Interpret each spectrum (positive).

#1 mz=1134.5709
83.0497 / 145 C5H7O+
85.0289 / 999 C4H5O2+
95.0861 / 78 C7H11+
97.0291 / 96 C5H5O2+
107.0862 / 58 C8H11+
109.1017 / 98 C8H13+
111.0447 / 114 C6H7O2+
121.1014 / 81 C9H13+
127.0394 / 130 C6H7O3+
129.0547 / 465 C6H9O3+
133.1015 / 47 C10H13+
135.1173 / 41 C10H15+
145.0502 / 97 C6H9O4+
147.0658 / 136 C6H11O4+
149.1328 / 48 C11H17+
163.1482 / 55 C12H19+
173.1329 / 57 C13H17+
175.1486 / 67 C13H19+
177.1640 / 137 C13H21+
187.1482 / 46 C14H19+
189.1641 / 51 C14H21+
199.1478 / 43 C15H19+
201.1645 / 115 C15H21+
215.1792 / 47 C16H23+
239.1808 / 84 C18H23+
241.1953 / 70 C18H25+
247.1692 / 49 C16H23O2+
255.0865 / 69 C12H15O6+
259.1697 / 61 C17H23O2+
273.1864 / 54 C18H25O2+
285.1834 / 145
389.3195 / 199
407.3313 / 98 C29H43O+
435.3257 / 915 C30H43O2+
453.3368 / 138 C30H45O3+
629.3641 / 52
Annotation: Ion C54H88NO24+, likely [M+NH4]+ of C54H84O24; structure open. (p = 0.86). Eluted at 228 s.

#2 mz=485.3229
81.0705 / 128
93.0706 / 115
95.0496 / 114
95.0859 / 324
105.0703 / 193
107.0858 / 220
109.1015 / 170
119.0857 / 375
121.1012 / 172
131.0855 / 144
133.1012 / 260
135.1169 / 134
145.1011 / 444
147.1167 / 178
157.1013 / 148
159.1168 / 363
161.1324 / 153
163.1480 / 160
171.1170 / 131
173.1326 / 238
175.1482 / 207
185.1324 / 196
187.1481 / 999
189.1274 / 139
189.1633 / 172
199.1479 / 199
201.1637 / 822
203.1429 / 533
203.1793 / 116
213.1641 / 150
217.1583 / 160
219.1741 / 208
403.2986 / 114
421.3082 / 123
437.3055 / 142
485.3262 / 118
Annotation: Losses from the precursor: CH2O2 + H2O to 421.3082. Fragments with one fitting formula: 173.1326 C13H17+, 171.1170 C13H15+, 163.1480 C12H19+, 161.1324 C12H17+, 159.1168 C12H15+, 157.1013 C12H13+, 147.1167 C11H15+, 145.1011 C11H13+, 135.1169 C10H15+, 133.1012 C10H13+, 131.0855 C10H11+, 121.1012 C9H13+, 119.0857 C9H11+, 109.1015 C8H13+, 107.0858 C8H11+, 105.0703 C8H9+, 95.0859 C7H11+, 95.0496 C6H7O+, 93.0706 C7H9+, 81.0705 C6H9+. Eluted at 229 s.

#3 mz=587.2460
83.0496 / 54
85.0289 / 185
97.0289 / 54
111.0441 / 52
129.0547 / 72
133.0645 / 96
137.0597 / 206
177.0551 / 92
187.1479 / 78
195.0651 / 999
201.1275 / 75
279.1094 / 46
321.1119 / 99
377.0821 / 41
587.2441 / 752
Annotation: Fragments with one fitting formula: 129.0547 C6H9O3+, 111.0441 C6H7O2+, 97.0289 C5H5O2+, 85.0289 C4H5O2+, 83.0496 C5H7O+. Eluted at 230 s.

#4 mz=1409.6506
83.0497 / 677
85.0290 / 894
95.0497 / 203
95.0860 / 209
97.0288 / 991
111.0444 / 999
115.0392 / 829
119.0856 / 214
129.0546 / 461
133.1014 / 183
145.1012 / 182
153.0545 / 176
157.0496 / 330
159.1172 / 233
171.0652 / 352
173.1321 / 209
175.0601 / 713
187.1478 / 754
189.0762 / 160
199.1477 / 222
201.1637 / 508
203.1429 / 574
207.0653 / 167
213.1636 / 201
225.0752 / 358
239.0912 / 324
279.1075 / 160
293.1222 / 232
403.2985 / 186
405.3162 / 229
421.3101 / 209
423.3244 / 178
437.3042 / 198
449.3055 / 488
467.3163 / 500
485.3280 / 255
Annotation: Fragments with one fitting formula: 159.1172 C12H15+, 157.0496 C7H9O4+, 153.0545 C8H9O3+, 145.1012 C11H13+, 133.1014 C10H13+, 129.0546 C6H9O3+, 119.0856 C9H11+, 115.0392 C5H7O3+, 111.0444 C6H7O2+, 97.0288 C5H5O2+, 95.0860 C7H11+, 95.0497 C6H7O+, 85.0290 C4H5O2+, 83.0497 C5H7O+. Eluted at 230 s.

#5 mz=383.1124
147.0441 / 84 C9H7O2+
148.0517 / 73
175.0388 / 293 C10H7O3+
176.0468 / 999 C10H8O3+•
189.0543 / 57 C11H9O3+
190.0624 / 121 C11H10O3+•
191.0702 / 114 C11H11O3+
277.0858 / 79 C18H13O3+
305.0804 / 439
333.0754 / 122
351.0860 / 92
365.1028 / 57 C21H17O6+ loss of H2O
Annotation: Ion C21H19O7+, likely [M+H]+ of C21H18O7; structure open. (p = 0.74). Eluted at 233 s.

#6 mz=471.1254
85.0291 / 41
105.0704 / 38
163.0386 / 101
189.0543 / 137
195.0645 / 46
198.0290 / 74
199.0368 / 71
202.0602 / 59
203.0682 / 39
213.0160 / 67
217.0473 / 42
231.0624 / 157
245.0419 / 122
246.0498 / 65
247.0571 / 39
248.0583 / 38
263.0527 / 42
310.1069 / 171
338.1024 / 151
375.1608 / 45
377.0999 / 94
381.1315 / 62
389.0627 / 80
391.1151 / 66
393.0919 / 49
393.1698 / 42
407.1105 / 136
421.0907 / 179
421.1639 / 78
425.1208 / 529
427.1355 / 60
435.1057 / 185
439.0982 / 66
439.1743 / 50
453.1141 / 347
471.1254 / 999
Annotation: Likely metal adduct ion. (p = 0.53). Eluted at 234 s.

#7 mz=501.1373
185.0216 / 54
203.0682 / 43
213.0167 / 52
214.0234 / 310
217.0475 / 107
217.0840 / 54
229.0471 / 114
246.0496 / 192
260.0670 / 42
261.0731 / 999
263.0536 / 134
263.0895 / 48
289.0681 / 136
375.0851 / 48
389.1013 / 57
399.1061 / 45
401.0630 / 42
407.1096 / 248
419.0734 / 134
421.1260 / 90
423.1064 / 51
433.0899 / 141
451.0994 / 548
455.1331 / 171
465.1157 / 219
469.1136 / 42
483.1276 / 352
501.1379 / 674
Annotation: Losses from the precursor: H2O to 483.1276, CH2O2 to 455.1331. Eluted at 234 s.

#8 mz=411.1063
85.0289 / 73 C4H5O2+
97.0289 / 83 C5H5O2+
133.0282 / 151 C8H5O2+
145.0285 / 184 C9H5O2+
145.1011 / 42 C11H13+
159.0445 / 72 C10H7O2+
161.0232 / 756 C9H5O3+
165.0543 / 129 C9H9O3+
173.0232 / 259
173.0961 / 51 C12H13O+
175.0395 / 50 C10H7O3+
179.0341 / 49 C9H7O4+
187.0391 / 47 C11H7O3+
187.1477 / 41
189.1276 / 55
191.0336 / 83 C10H7O4+
193.0495 / 999 C10H9O4+
205.0495 / 193 C11H9O4+
215.1433 / 80
217.1588 / 51
231.0631 / 47
233.0435 / 106
233.1528 / 133
235.0765 / 47 C16H11O2+
263.0703 / 100 C17H11O3+
291.0649 / 120 C18H11O4+
319.0584 / 108
323.0903 / 55
333.0769 / 42 C20H13O5+ loss of C2H6O3
347.0540 / 94
351.0856 / 120
365.0636 / 49
379.0807 / 280
393.0978 / 41 C22H17O7+ loss of H2O
411.1041 / 171 C22H19O8+ (precursor)
Annotation: Ion C22H19O8+, likely [M+H]+ of C22H18O8; structure open. (p = 0.82). Eluted at 234 s.

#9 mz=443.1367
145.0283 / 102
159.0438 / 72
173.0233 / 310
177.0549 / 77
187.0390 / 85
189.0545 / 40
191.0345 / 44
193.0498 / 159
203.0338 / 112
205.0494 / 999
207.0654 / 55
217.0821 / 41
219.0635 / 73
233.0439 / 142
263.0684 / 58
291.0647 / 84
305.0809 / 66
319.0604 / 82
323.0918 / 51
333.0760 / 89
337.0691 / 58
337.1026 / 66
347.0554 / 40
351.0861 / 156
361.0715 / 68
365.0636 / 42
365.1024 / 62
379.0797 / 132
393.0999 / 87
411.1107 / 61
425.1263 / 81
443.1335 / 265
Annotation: Likely metal adduct ion. (p = 0.62). Eluted at 234 s.

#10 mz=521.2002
81.0706 / 39 C6H9+
85.0287 / 24 C4H5O2+
93.0704 / 32 C7H9+
95.0861 / 71 C7H11+
96.0894 / 32
97.0293 / 27 C5H5O2+
105.0187 / 28 C3H5O4+
105.0703 / 41 C8H9+
107.0860 / 45 C8H11+
108.0892 / 20
109.1017 / 68 C8H13+
111.0443 / 25 C6H7O2+
115.0391 / 24 C5H7O3+
119.0857 / 28 C9H11+
122.1045 / 19
133.1017 / 22 C10H13+
147.1170 / 36 C11H15+
148.1207 / 40
162.1357 / 37
175.1484 / 28 C13H19+
201.1636 / 47 C15H21+
202.1677 / 31
203.1793 / 163 C15H23+
204.1828 / 261
219.1744 / 48 C15H23O+
220.1787 / 19
273.1464 / 92 C15H22NaO3+
315.1599 / 20 C19H23O4+
417.1889 / 25 C21H30NaO7+
435.1996 / 246 C21H32NaO8+ loss of C3H2O3
459.1988 / 31 C23H32NaO8+ loss of CH2O3
477.2085 / 464
503.1921 / 40
521.1987 / 999 C24H34NaO11+ (precursor)
Annotation: Best ion formula, uncertain: C24H34NaO11+. A better scan would help confirm this. (p = 0.72). Eluted at 236 s.

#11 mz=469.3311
95.0496 / 84 C6H7O+
95.0860 / 104 C7H11+
105.0702 / 56 C8H9+
107.0859 / 81 C8H11+
109.1015 / 71 C8H13+
119.0857 / 132 C9H11+
121.1012 / 92 C9H13+
133.1012 / 103 C10H13+
145.1012 / 91 C11H13+
147.1169 / 80 C11H15+
149.1322 / 62 C11H17+
157.1011 / 77 C12H13+
159.1167 / 144 C12H15+
161.1324 / 70 C12H17+
163.1479 / 56 C12H19+
173.1326 / 85 C13H17+
175.1482 / 91 C13H19+
177.1637 / 138 C13H21+
185.1325 / 74 C14H17+
187.1481 / 179 C14H19+
189.1638 / 203 C14H21+
199.1483 / 107 C15H19+
201.1636 / 127 C15H21+
203.1430 / 120 C14H19O+
203.1794 / 157 C15H23+
213.1640 / 57 C16H21+
217.1587 / 116 C15H21O+
235.1692 / 86 C15H23O2+
239.1790 / 56
393.3158 / 124 C28H41O+ loss of C2H4O3
405.3149 / 136
423.3257 / 106 C29H43O2+ loss of CH2O2
437.1215 / 999
439.3192 / 69
451.3207 / 104 C30H43O3+ loss of H2O
469.3320 / 117 C30H45O4+ (precursor)
Annotation: Composition C30H45O4+; not identified further. Class: Prenol lipids. (p = 1.00). Eluted at 237 s.

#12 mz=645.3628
95.0495 / 463 C6H7O+
95.0858 / 354 C7H11+
107.0858 / 294 C8H11+
109.1015 / 238 C8H13+
119.0856 / 356 C9H11+
121.1014 / 413 C9H13+
133.1011 / 373 C10H13+
135.1169 / 230 C10H15+
141.0183 / 230 C6H5O4+
145.1009 / 264 C11H13+
147.1166 / 248 C11H15+
149.1330 / 196 C11H17+
157.1013 / 196 C12H13+
159.1165 / 526 C12H15+
161.1324 / 262 C12H17+
163.1482 / 249 C12H19+
173.1325 / 347 C13H17+
175.1479 / 292 C13H19+
177.1276 / 187 C12H17O+
177.1636 / 434 C13H21+
185.1324 / 279 C14H17+
187.1480 / 801 C14H19+
189.1636 / 999 C14H21+
199.1484 / 649 C15H19+
201.1635 / 387 C15H21+
203.1428 / 224 C14H19O+
203.1794 / 488 C15H23+
213.1640 / 204 C16H21+
217.1584 / 824 C15H21O+
235.1691 / 914 C15H23O2+
247.1695 / 188 C16H23O2+
393.3153 / 209 C28H41O+
405.3142 / 420
423.3256 / 255 C29H43O2+
439.3200 / 245
451.3204 / 242 C30H43O3+
Annotation: Tentatively CC1(C)CCC2(C(=O)O)CCC3(C)C(=CCC4C5(C)CC(O)C(OC6OC(C(=O)O)C(O)C(O)C6O)C(C)(C=O)C5CCC43C)C2C1 or a related isomer (C36H54O11, [M+H-H2O]+). (p = 0.68). Eluted at 238 s.

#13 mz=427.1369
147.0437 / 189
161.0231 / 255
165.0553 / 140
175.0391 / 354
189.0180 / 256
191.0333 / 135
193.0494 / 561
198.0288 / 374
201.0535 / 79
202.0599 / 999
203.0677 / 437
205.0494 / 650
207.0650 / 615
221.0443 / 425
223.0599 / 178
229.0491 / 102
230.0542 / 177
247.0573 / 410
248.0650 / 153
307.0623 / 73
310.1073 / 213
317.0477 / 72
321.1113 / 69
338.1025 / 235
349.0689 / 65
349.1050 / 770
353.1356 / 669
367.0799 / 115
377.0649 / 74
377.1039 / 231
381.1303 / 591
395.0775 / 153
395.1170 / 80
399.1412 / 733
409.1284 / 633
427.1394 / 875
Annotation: Likely metal adduct ion. (p = 0.52). Eluted at 240 s.

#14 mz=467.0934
81.0341 / 149 C5H5O+
81.0705 / 86 C6H9+
85.0289 / 425 C4H5O2+
87.0084 / 121 C3H3O3+
93.0703 / 94 C7H9+
95.0859 / 218 C7H11+
97.0290 / 155 C5H5O2+
99.0445 / 100 C5H7O2+
105.0186 / 115 C3H5O4+
105.0700 / 166 C8H9+
107.0858 / 173 C8H11+
109.0287 / 258 C6H5O2+
109.1016 / 129 C8H13+
119.0860 / 201 C9H11+
121.1014 / 92 C9H13+
127.0392 / 432 C6H7O3+
133.1015 / 132 C10H13+
145.0500 / 102 C6H9O4+
145.1010 / 266 C11H13+
147.1167 / 208 C11H15+
157.1016 / 102 C12H13+
159.0290 / 198 C6H7O5+
159.1167 / 391 C12H15+
161.1328 / 76
173.1324 / 448
175.1482 / 93
187.1486 / 113
199.1471 / 132
201.1637 / 863
203.1792 / 227
218.0555 / 122 C10H11NaO4+•
219.1742 / 300
231.0268 / 104 C10H8NaO5+
423.1063 / 116 C21H20NaO8+ loss of CO2
449.0819 / 136
467.0950 / 999 C22H20NaO10+ (precursor)
Annotation: Ion C22H20NaO10+, likely [M+Na]+ of C22H20O10; structure open. A better scan would help confirm this. (p = 0.85). Eluted at 241 s.

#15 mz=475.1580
95.0861 / 57 C7H11+
119.0857 / 125 C9H11+
131.0856 / 48 C10H11+
145.1016 / 70 C11H13+
159.1167 / 47 C12H15+
161.1325 / 48 C12H17+
163.0388 / 51 C9H7O3+
163.1484 / 55 C12H19+
173.1323 / 98 C13H17+
175.1483 / 95 C13H19+
177.0546 / 88 C10H9O3+
177.1635 / 46 C13H21+
187.1489 / 108 C14H19+
189.1641 / 118 C14H21+
199.0366 / 271 C10H8NaO3+
201.1635 / 134 C15H21+
203.0678 / 407 C10H12NaO3+
203.1795 / 76 C15H23+
209.0817 / 41 C11H13O4+
217.0477 / 56 C10H10NaO4+
221.0781 / 158 C10H14NaO4+
231.0626 / 999 C11H12NaO4+
249.0737 / 122 C11H14NaO5+
267.0842 / 207 C11H16NaO6+
393.3143 / 71
411.3263 / 54
421.3109 / 46
475.1542 / 87 C22H28NaO10+ (precursor)
Annotation: [2M+Na]+ of C11H14O5; best candidate, uncertain: Genipin, COC(=O)C1=COC(O)C2C(CO)=CCC12. This ion alone may not settle the call. (p = 0.51). Eluted at 241 s.

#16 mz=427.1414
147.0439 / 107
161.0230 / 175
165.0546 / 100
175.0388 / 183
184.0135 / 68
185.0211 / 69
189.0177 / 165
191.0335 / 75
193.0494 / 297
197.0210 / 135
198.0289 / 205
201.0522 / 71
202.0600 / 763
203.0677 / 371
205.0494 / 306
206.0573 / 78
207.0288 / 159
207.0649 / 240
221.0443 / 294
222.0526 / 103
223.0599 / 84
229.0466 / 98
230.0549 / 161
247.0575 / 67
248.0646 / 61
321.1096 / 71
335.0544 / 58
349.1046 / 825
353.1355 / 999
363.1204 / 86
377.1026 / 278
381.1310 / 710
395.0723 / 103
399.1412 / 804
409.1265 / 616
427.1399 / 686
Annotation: Likely metal adduct ion. (p = 0.52). Eluted at 242 s.

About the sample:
Sample origin: Stachytarpheta cayennensis
MS platform: Q Exactive
Run details: method: C18 reverse phase, positive mode, Q Exactive; latitude and longitude as deposited: 21.63 N, 158.04 W; material: plant; extract: methanol-water (4:1)
Project: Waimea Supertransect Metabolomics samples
